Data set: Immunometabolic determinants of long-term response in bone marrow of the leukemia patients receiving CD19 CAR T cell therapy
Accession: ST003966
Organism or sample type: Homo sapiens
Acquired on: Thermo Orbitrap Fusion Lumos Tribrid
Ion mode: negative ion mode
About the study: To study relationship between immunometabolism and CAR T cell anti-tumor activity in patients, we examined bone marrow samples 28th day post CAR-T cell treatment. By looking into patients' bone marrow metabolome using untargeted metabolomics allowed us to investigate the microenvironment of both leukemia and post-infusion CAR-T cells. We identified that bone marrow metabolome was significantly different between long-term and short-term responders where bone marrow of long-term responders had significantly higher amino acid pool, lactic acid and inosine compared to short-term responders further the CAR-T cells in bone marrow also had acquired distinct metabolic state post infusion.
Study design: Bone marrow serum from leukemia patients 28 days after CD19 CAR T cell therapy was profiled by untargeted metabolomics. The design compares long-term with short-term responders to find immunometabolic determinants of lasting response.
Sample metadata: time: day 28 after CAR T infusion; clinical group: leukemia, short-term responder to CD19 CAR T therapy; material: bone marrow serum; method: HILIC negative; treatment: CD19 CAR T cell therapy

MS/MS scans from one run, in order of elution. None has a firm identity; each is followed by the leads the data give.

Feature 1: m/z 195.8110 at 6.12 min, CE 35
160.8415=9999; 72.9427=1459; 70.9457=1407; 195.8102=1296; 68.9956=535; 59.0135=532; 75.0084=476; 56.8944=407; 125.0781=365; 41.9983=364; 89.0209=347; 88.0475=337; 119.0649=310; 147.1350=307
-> Likely inorganic or metal-containing ion. (p = 0.80)

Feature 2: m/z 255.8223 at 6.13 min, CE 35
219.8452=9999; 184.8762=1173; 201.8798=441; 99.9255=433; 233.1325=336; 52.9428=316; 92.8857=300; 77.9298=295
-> Likely inorganic or metal-containing ion. A better scan would help confirm this. (p = 0.78) The spectrum may be mixed.

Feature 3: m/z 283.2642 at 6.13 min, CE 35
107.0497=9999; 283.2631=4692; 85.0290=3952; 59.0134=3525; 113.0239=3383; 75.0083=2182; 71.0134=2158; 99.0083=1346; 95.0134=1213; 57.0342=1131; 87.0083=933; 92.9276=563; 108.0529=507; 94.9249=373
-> Likely formula C18H36O2 ([M-H]-, ion C18H35O2-).

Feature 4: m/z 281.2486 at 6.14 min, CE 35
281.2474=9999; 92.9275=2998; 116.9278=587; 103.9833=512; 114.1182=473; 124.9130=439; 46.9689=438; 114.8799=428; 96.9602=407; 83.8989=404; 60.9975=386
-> Best ion formula, uncertain: C18H33O2-.

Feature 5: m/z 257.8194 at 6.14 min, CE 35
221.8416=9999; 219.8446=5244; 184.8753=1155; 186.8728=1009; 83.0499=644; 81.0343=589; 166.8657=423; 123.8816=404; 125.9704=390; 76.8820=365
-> Likely inorganic or metal-containing ion. (p = 0.80)

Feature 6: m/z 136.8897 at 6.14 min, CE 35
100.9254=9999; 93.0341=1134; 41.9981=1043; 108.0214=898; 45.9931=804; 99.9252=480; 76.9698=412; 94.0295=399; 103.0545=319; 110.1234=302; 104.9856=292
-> Likely inorganic or metal-containing ion. A better scan would help confirm this. (p = 0.78)

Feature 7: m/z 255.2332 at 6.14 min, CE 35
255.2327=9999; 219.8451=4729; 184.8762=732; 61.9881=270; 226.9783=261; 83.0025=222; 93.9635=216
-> Best ion formula, uncertain: C16H31O2-.

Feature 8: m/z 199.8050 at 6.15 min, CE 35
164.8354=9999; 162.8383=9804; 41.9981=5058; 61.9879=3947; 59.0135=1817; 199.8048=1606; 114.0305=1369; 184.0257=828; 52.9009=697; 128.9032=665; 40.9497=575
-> Likely inorganic or metal-containing ion. (p = 0.80)

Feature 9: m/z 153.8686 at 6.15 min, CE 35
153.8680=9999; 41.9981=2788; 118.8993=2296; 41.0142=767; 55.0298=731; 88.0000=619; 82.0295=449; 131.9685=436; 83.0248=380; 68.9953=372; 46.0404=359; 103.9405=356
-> No confident match or formula.

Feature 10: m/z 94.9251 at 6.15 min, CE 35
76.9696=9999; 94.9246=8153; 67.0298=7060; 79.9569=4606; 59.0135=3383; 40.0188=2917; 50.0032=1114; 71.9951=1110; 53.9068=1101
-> Likely inorganic or metal-containing ion. (p = 0.80)

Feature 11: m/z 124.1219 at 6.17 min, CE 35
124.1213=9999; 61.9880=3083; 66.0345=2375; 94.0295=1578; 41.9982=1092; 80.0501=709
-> No annotation.

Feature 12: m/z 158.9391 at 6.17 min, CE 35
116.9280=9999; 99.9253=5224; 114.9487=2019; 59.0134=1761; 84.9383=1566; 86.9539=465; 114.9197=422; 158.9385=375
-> Likely inorganic or metal-containing ion. (p = 0.80)

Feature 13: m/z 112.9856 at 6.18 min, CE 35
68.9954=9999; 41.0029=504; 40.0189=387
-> [M-H]- of C2HF3O2; a weak lead is Trifluoroacetic acid, O=C(O)C(F)(F)F or something close to it. Likely class: Carboxylic acids and derivatives. (p = 0.52).
Peak assignments: 68.9954 CF3- (loss of CO2)
Structure candidates for C2HF3O2 [M-H]-, most likely first: Trifluoroacetic acid, O=C(O)C(F)(F)F, p=0.49; none of these, p=0.51

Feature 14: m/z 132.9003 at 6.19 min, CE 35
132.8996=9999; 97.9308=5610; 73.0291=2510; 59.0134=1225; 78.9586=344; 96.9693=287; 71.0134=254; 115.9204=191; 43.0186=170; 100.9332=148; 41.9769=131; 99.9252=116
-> No confident match or formula.

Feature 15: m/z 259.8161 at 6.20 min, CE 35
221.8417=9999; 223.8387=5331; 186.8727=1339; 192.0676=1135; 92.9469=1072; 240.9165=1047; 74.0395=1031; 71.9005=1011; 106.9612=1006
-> Likely inorganic or metal-containing ion. A better scan would help confirm this. (p = 0.78)
